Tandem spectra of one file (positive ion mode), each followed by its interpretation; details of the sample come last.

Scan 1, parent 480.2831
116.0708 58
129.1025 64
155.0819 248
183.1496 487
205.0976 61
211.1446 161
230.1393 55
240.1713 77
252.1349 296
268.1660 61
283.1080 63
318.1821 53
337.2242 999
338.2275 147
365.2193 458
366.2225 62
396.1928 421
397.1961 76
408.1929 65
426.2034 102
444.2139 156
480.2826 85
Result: [M+H]+ of C23H37N5O6; a weak lead is CCC(C)C(NC(=O)C1CCCN1C(=O)CNC(=O)C1CCCN1)C(=O)N1CCCC1C(=O)O or something close to it. Likely class: Polypeptides. Estimated probability 0.52. Observed at 2.4 min.
Peak formulas, by exact mass: 116.0708 = C5H10NO2+; 129.1025 = C6H13N2O+; 155.0819 = C7H11N2O2+; 183.1496 = C10H19N2O+; 205.0976 = C11H13N2O2+; 211.1446 = C11H19N2O2+; 240.1713 = C12H22N3O2+; 252.1349 = C12H18N3O3+; 268.1660 = C13H22N3O3+; 318.1821 = C17H24N3O3+ (C6H14N2O3 lost); 337.2242 = C17H29N4O3+ (C6H9NO3 lost); 365.2193 = C18H29N4O4+ (C5H9NO2 lost); 480.2826 = C23H38N5O6+ (precursor)
Candidates for C23H37N5O6 [M+H]+, with the chance of each: 41% CCC(C)C(NC(=O)C1CCCN1C(=O)CNC(=O)C1CCCN1)C(=O)N1CCCC1C(=O)O; 4% CC(C)CC(NC(=O)C1CCCN1C(=O)CNC(=O)C1CCCN1)C(=O)N1CCCC1C(=O)O (in silico); 55% not listed

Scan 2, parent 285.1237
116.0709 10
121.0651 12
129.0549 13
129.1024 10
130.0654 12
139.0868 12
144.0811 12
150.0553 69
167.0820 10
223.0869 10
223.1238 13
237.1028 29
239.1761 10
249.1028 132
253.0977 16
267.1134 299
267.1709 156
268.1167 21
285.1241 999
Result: Ion C16H17N2O3+, likely [M+H]+ of C16H16N2O3; structure open. Estimated probability 0.82. Observed at 2.6 min.
Peak formulas, by exact mass: 129.0549 = C6H9O3+ (C10H8N2 lost); 144.0811 = C10H10N+ (C6H7NO3 lost); 150.0553 = C8H8NO2+ (C8H9NO lost); 223.1238 = C15H15N2+ (CH2O3 lost); 237.1028 = C15H13N2O+ (CH4O2 lost); 249.1028 = C16H13N2O+ (2 H2O lost); 253.0977 = C15H13N2O2+ (CH4O lost); 267.1134 = C16H15N2O2+ (H2O lost); 285.1241 = C16H17N2O3+ (precursor)

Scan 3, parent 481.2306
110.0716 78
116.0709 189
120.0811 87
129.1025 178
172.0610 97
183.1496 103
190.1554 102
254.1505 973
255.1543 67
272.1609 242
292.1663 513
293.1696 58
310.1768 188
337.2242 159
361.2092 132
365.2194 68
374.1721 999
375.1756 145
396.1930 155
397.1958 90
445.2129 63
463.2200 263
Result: Losses from the precursor: H2O to 463.2200. Small ions: 129.1025 C6H13N2O+, 120.0811 C8H10N+, 116.0709 C5H10NO2+. Ranked ion formulas (unconfirmed): C22H33N4O8+, score 0.13. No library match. Observed at 2.5 min.

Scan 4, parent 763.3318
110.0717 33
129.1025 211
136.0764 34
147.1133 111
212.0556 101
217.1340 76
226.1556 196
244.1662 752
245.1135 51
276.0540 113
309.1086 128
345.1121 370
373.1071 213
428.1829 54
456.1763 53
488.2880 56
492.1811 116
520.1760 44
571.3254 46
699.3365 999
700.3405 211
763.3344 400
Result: Tentative composition C35H51N6O11S+. Estimated probability 0.59. Observed at 2.6 min.
Peak formulas, by exact mass: 129.1025 = C6H13N2O+; 147.1133 = C6H15N2O2+; 217.1340 = C13H17N2O+; 226.1556 = C11H20N3O2+; 244.1662 = C11H22N3O3+; 492.1811 = C23H30N3O7S+; 520.1760 = C24H30N3O8S+; 763.3344 = C35H51N6O11S+ (precursor)

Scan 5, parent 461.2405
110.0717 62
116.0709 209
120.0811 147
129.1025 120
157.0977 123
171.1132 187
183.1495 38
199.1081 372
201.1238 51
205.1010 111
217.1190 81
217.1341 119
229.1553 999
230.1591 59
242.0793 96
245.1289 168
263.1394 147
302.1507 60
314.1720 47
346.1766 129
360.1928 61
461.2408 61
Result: Ion C23H33N4O6+, likely [M+H]+ of C23H32N4O6; structure open. Likely class: Polypeptides. A better scan would help confirm this. Estimated probability 0.92. Observed at 2.5 min.
Peak formulas, by exact mass: 110.0717 = C5H8N3+; 116.0709 = C5H10NO2+; 120.0811 = C8H10N+; 129.1025 = C6H13N2O+; 157.0977 = C7H13N2O2+; 171.1132 = C8H15N2O2+; 199.1081 = C9H15N2O3+; 201.1238 = C9H17N2O3+; 205.1010 = C16H13+; 217.1190 = C9H17N2O4+; 217.1341 = C13H17N2O+; 229.1553 = C11H21N2O3+; 245.1289 = C14H17N2O2+; 263.1394 = C14H19N2O3+ (C9H14N2O3 lost); 302.1507 = C16H20N3O3+ (C7H13NO3 lost); 314.1720 = C14H24N3O5+ (C9H9NO lost); 346.1766 = C18H24N3O4+ (C5H9NO2 lost); 360.1928 = C19H26N3O4+ (C4H7NO2 lost); 461.2408 = C23H33N4O6+ (precursor)

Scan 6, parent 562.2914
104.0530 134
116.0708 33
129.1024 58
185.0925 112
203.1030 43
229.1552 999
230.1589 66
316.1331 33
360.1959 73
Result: Ion C24H44N5O8S+, likely [M+H]+ of C24H43N5O8S; structure open. Estimated probability 0.90. Observed at 2.7 min.
Peak formulas, by exact mass: 104.0530 = C4H10NS+; 129.1024 = C6H13N2O+; 185.0925 = C8H13N2O3+; 203.1030 = C8H15N2O4+; 229.1552 = C11H21N2O3+; 360.1959 = C16H30N3O4S+

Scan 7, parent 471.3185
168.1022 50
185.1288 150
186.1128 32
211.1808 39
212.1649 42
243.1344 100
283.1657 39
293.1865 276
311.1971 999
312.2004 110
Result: Ranked ion formulas (unconfirmed): C23H43N4O6+, score 0.11; C21H48N2O7P+, score 0.08. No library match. Observed at 2.9 min.

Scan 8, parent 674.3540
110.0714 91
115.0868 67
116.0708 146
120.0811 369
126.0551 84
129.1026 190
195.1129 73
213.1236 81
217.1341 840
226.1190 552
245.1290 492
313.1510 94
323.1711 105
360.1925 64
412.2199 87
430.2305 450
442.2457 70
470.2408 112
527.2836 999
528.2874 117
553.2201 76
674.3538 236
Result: [M+H]+ of C32H47N7O9; probably CC(C)C(NC(=O)C(CO)NC(=O)C(CCC(N)=O)NC(=O)C1CCCN1C(=O)C1CCCN1C(=O)C(N)Cc1ccccc1)C(=O)O or a near isomer. Likely class: Polypeptides. Estimated probability 0.72. Observed at 2.9 min.
Peak formulas, by exact mass: 110.0714 = C5H8N3+; 115.0868 = C5H11N2O+; 116.0708 = C5H10NO2+; 120.0811 = C8H10N+; 126.0551 = C6H8NO2+; 129.1026 = C6H13N2O+; 195.1129 = C10H15N2O2+; 213.1236 = C10H17N2O3+; 217.1341 = C13H17N2O+; 226.1190 = C10H16N3O3+; 245.1290 = C14H17N2O2+; 412.2199 = C18H30N5O6+; 430.2305 = C18H32N5O7+; 674.3538 = C32H48N7O9+ (precursor)
Candidates for C32H47N7O9 [M+H]+, with the chance of each: 72% CC(C)C(NC(=O)C(CO)NC(=O)C(CCC(N)=O)NC(=O)C1CCCN1C(=O)C1CCCN1C(=O)C(N)Cc1ccccc1)C(=O)O; 28% not listed

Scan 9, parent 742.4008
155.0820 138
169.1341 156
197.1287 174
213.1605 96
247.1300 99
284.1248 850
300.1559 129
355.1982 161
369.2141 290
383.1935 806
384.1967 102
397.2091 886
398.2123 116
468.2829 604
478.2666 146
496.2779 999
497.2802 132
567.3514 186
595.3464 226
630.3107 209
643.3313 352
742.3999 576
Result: [M+H]+ of C33H55N7O12; a weak lead is CCC(C)C(NC(=O)C(CCC(=O)O)NC(=O)CNC(=O)C1CCCN1C(=O)C(N)C(C)C)C(=O)NC(C(=O)NC(CCC(=O)O)C(=O)O)C(C)C or something close to it. Estimated probability 0.61. Observed at 2.4 min.
Peak formulas, by exact mass: 155.0820 = C7H11N2O2+; 169.1341 = C9H17N2O+; 197.1287 = C10H17N2O2+; 213.1605 = C11H21N2O2+; 369.2141 = C17H29N4O5+; 383.1935 = C17H27N4O6+; 643.3313 = C28H47N6O11+ (C5H9NO lost); 742.3999 = C33H56N7O12+ (precursor)
Candidates for C33H55N7O12 [M+H]+, with the chance of each: 61% CCC(C)C(NC(=O)C(CCC(=O)O)NC(=O)CNC(=O)C1CCCN1C(=O)C(N)C(C)C)C(=O)NC(C(=O)NC(CCC(=O)O)C(=O)O)C(C)C; 3% CC(C)CC(NC(=O)C(CCC(=O)O)NC(=O)CNC(=O)C1CCCN1C(=O)C(N)C(C)C)C(=O)NC(C(=O)NC(CCC(=O)O)C(=O)O)C(C)C (in silico); 36% not listed

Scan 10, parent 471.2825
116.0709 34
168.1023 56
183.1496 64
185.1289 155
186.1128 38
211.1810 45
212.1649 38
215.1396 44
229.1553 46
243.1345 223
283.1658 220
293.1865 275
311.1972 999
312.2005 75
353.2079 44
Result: Tentative composition C22H39N4O7+. A better scan would help confirm this. Estimated probability 0.66. Observed at 2.9 min.
Peak formulas, by exact mass: 168.1023 = C9H14NO2+; 183.1496 = C10H19N2O+; 185.1289 = C9H17N2O2+; 211.1810 = C12H23N2O+; 215.1396 = C10H19N2O3+; 229.1553 = C11H21N2O3+; 243.1345 = C11H19N2O4+; 283.1658 = C14H23N2O4+ (C8H16N2O3 lost); 293.1865 = C16H25N2O3+ (C6H14N2O4 lost); 311.1972 = C16H27N2O4+ (C6H12N2O3 lost); 353.2079 = C18H29N2O5+ (C4H10N2O2 lost)

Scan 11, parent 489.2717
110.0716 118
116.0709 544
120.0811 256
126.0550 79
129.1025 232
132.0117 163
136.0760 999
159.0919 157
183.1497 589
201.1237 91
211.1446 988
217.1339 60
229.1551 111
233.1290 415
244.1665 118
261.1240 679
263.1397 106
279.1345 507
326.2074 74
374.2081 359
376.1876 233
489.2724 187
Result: [M+H]+ of C25H36N4O6; a weak lead is CC(C)CC(N)C(=O)N1CCCC1C(=O)NC(Cc1ccc(O)cc1)C(=O)N1CCCC1C(=O)O or something close to it. Likely class: Polypeptides. Estimated probability 0.52. Observed at 2.6 min.
Peak formulas, by exact mass: 110.0716 = C5H8N3+; 116.0709 = C5H10NO2+; 120.0811 = C8H10N+; 126.0550 = C6H8NO2+; 129.1025 = C6H13N2O+; 136.0760 = C8H10NO+; 159.0919 = C10H11N2+; 183.1497 = C10H19N2O+; 201.1237 = C9H17N2O3+; 211.1446 = C11H19N2O2+; 217.1339 = C13H17N2O+; 229.1551 = C11H21N2O3+; 233.1290 = C13H17N2O2+; 244.1665 = C11H22N3O3+; 261.1240 = C14H17N2O3+; 263.1397 = C14H19N2O3+; 279.1345 = C14H19N2O4+; 326.2074 = C16H28N3O4+ (C9H9NO2 lost); 374.2081 = C20H28N3O4+ (C5H9NO2 lost); 376.1876 = C19H26N3O5+ (C6H11NO lost); 489.2724 = C25H37N4O6+ (precursor)
Candidates for C25H36N4O6 [M+H]+, with the chance of each: 34% CC(C)CC(N)C(=O)N1CCCC1C(=O)NC(Cc1ccc(O)cc1)C(=O)N1CCCC1C(=O)O; 6% CCC(C)C(N)C(=O)N1CCCC1C(=O)NC(Cc1ccc(O)cc1)C(=O)N1CCCC1C(=O)O (in silico); 60% not listed

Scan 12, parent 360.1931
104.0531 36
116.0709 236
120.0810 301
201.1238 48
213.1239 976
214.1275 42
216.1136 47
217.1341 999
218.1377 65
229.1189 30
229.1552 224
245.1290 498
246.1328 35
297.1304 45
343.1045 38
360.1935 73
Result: [M+H]+ of C19H25N3O4; probably Phe-Pro-Pro, NC(Cc1ccccc1)C(=O)N1CCCC1C(=O)N1CCCC1C(=O)O or a near isomer. Likely class: Polypeptides. Estimated probability 0.74. Observed at 2.5 min.
Peak formulas, by exact mass: 116.0709 = C5H10NO2+; 120.0810 = C8H10N+; 201.1238 = C9H17N2O3+ (C10H9NO lost); 213.1239 = C10H17N2O3+ (C9H9NO lost); 216.1136 = C12H14N3O+ (C7H12O3 lost); 217.1341 = C13H17N2O+ (C6H9NO3 lost); 229.1552 = C11H21N2O3+ (C8H5NO lost); 245.1290 = C14H17N2O2+ (C5H9NO2 lost); 360.1935 = C19H26N3O4+ (precursor)
Candidates for C19H25N3O4 [M+H]+, with the chance of each: 74% Phe-Pro-Pro, NC(Cc1ccccc1)C(=O)N1CCCC1C(=O)N1CCCC1C(=O)O; 6% Pro-Phe-Pro, O=C(NC(Cc1ccccc1)C(=O)N1CCCC1C(=O)O)C1CCCN1; 20% not listed

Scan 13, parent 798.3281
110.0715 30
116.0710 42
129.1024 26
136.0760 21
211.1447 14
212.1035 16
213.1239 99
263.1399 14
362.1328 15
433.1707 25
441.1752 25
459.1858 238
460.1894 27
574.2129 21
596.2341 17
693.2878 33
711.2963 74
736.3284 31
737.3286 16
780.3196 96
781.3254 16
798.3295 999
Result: Ion C35H49N7NaO13+, likely [M+Na]+ of C35H49N7O13; structure open. Likely class: Polypeptides. Another ion of the same compound would help confirm this. Estimated probability 0.89. Observed at 2.8 min.
Peak formulas, by exact mass: 110.0715 = C5H8N3+; 116.0710 = C5H10NO2+; 129.1024 = C6H13N2O+; 136.0760 = C8H10NO+; 736.3284 = C34H47N7NaO10+ (CH2O3 lost); 780.3196 = C35H47N7NaO12+ (H2O lost); 798.3295 = C35H49N7NaO13+ (precursor)

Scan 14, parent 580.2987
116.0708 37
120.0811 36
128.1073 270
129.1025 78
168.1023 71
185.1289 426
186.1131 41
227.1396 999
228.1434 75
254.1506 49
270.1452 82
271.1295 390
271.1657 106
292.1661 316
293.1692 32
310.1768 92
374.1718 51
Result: Small ions: 129.1025 C6H13N2O+, 128.1073 C7H14NO+. Formula: undetermined. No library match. Observed at 2.9 min.

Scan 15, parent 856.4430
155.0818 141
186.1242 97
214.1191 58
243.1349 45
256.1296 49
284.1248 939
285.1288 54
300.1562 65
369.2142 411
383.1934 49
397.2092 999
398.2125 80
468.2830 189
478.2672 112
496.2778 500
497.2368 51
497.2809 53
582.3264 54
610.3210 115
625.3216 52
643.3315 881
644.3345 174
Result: Ion C37H62N9O14+, likely [M+H]+ of C37H61N9O14; structure open. Likely class: Carboxylic acids and derivatives. Estimated probability 0.84. Observed at 2.5 min.
Peak formulas, by exact mass: 155.0818 = C7H11N2O2+; 186.1242 = C8H16N3O2+; 214.1191 = C9H16N3O3+
Candidates for C37H61N9O14 [M+H]+, with the chance of each: 7% CCC(C)C(NC(=O)C(CCC(=O)O)NC(=O)CNC(=O)C1CCCN1C(=O)C(NC(=O)C(N)CC(N)=O)C(C)C)C(=O)NC(C(=O)NC(CCC(=O)O)C(=O)O)C(C)C (in silico); 4% CC(C)CC(NC(=O)C(CCC(=O)O)NC(=O)CNC(=O)C1CCCN1C(=O)C(NC(=O)C(N)CC(N)=O)C(C)C)C(=O)NC(C(=O)NC(CCC(=O)O)C(=O)O)C(C)C (in silico); 89% not listed

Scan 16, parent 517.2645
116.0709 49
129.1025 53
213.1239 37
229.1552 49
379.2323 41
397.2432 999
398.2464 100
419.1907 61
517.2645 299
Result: Tentative composition C24H38N4NaO7+. Another ion of the same compound would help confirm this. Estimated probability 0.69. Observed at 2.8 min.
Peak formulas, by exact mass: 116.0709 = C5H10NO2+; 129.1025 = C6H13N2O+; 517.2645 = C24H38N4NaO7+ (precursor)

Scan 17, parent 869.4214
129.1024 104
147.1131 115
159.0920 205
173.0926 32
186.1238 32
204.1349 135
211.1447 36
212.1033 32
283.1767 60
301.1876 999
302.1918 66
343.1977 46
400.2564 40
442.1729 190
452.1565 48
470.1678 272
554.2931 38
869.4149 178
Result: Tentative composition C40H57N10O12+. Estimated probability 0.68. Observed at 2.7 min.
Peak formulas, by exact mass: 129.1024 = C6H13N2O+; 147.1131 = C6H15N2O2+; 159.0920 = C10H11N2+; 204.1349 = C8H18N3O3+; 869.4149 = C40H57N10O12+ (precursor)
Candidates for C40H56N10O12 [M+H]+, with the chance of each: 13% CC(C)C(NC(=O)C(Cc1c[nH]c2ccccc12)NC(=O)CNC(=O)C(CC(=O)O)NC(=O)C1CCC(=O)N1)C(=O)N1CCCC1C(=O)NCC(=O)NC(CCCCN)C(=O)O (in silico); 87% not listed

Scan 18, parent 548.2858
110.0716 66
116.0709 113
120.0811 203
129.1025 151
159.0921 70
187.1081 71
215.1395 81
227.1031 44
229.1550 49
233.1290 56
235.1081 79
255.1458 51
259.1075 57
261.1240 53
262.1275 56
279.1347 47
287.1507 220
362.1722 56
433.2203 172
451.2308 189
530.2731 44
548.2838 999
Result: Small ions: 159.0921 C10H11N2+, 129.1025 C6H13N2O+, 120.0811 C8H10N+, 116.0709 C5H10NO2+. Commonly read as 159.0921 (tryptophan immonium), 120.0811 (phenylalanine immonium), though other structures fit. Formula: undetermined. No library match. Observed at 2.4 min.

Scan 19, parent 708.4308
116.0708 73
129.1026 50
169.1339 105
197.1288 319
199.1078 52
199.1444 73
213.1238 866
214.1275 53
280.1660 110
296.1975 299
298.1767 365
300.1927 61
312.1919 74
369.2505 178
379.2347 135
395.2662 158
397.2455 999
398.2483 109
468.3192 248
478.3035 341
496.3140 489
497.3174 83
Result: [M+H]+ of C34H57N7O9; probably CC(C)C(NC(=O)C(NC(=O)C1CCCN1C(=O)C(N)C(C)O)C(C)C)C(=O)NC(C(=O)N1CCCC1C(=O)N1CCCC1C(=O)O)C(C)C or a near isomer. Likely class: Polypeptides. Estimated probability 0.80. Observed at 2.6 min.
Peak formulas, by exact mass: 116.0708 = C5H10NO2+; 129.1026 = C6H13N2O+; 169.1339 = C9H17N2O+; 197.1288 = C10H17N2O2+; 199.1078 = C9H15N2O3+; 199.1444 = C10H19N2O2+; 213.1238 = C10H17N2O3+; 280.1660 = C14H22N3O3+; 296.1975 = C15H26N3O3+; 369.2505 = C18H33N4O4+; 496.3140 = C24H42N5O6+
Candidates for C34H57N7O9 [M+H]+, with the chance of each: 80% CC(C)C(NC(=O)C(NC(=O)C1CCCN1C(=O)C(N)C(C)O)C(C)C)C(=O)NC(C(=O)N1CCCC1C(=O)N1CCCC1C(=O)O)C(C)C; 20% not listed

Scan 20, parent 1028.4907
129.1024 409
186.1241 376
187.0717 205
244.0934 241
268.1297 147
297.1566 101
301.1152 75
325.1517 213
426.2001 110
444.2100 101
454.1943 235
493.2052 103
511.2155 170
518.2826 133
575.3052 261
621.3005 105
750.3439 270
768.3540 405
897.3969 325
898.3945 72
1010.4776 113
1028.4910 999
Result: Losses from the precursor: H2O to 1010.4776. Small ions: 129.1024 C6H13N2O+. Formula: undetermined. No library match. Observed at 2.7 min.

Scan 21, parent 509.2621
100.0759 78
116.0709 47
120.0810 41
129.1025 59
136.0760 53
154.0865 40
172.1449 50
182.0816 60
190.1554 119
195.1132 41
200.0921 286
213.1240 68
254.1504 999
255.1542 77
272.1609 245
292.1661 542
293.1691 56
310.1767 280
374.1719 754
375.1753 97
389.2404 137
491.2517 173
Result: Tentative composition C24H37N4O8+. A better scan would help confirm this. Estimated probability 0.65. Observed at 2.8 min.
Peak formulas, by exact mass: 100.0759 = C5H10NO+; 116.0709 = C5H10NO2+; 120.0810 = C8H10N+; 129.1025 = C6H13N2O+; 136.0760 = C8H10NO+; 172.1449 = C8H18N3O+; 182.0816 = C9H12NO3+; 190.1554 = C8H20N3O2+; 195.1132 = C10H15N2O2+; 200.0921 = C9H14NO4+; 213.1240 = C10H17N2O3+; 254.1504 = C12H20N3O3+; 272.1609 = C12H22N3O4+; 292.1661 = C15H22N3O3+; 310.1767 = C15H24N3O4+ (C9H13NO4 lost); 374.1719 = C19H24N3O5+ (C5H13NO3 lost); 389.2404 = C17H33N4O6+ (C7H4O2 lost); 491.2517 = C24H35N4O7+ (H2O lost)

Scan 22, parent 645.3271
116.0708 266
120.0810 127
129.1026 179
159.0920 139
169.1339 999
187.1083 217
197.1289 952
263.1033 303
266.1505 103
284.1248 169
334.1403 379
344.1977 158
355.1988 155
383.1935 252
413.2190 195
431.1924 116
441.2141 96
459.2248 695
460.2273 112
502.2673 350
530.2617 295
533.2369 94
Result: Tentative composition C28H49N6O9S+. A better scan would help confirm this. Estimated probability 0.71. Observed at 2.8 min.
Peak formulas, by exact mass: 116.0708 = C5H10NO2+; 120.0810 = C8H10N+; 129.1026 = C6H13N2O+; 159.0920 = C10H11N2+; 169.1339 = C9H17N2O+; 187.1083 = C8H15N2O3+; 197.1289 = C10H17N2O2+; 266.1505 = C13H20N3O3+; 284.1248 = C12H18N3O5+; 355.1988 = C16H27N4O5+; 383.1935 = C17H27N4O6+; 431.1924 = C13H31N6O8S+; 533.2369 = C21H37N6O8S+ (C7H12O lost)
Candidates for C28H48N6O9S [M+H]+, with the chance of each: 22% CCC(C)C(NC(=O)C(CCSC)NC(=O)C1CCCN1C(=O)C(N)CCC(=O)O)C(=O)NCC(=O)NC(C(=O)O)C(C)C; 4% CSCCC(NC(=O)C1CCCN1C(=O)C(N)CCC(=O)O)C(=O)NC(CC(C)C)C(=O)NCC(=O)NC(C(=O)O)C(C)C (in silico); 74% not listed

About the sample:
Species: Streptomyces sp.
Mass spectrometer: Q Exactive
Method: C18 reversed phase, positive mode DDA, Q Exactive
Extract: methanol
Medium: ISP-2 agar
Material: culture extract
Time: 14 days
Study: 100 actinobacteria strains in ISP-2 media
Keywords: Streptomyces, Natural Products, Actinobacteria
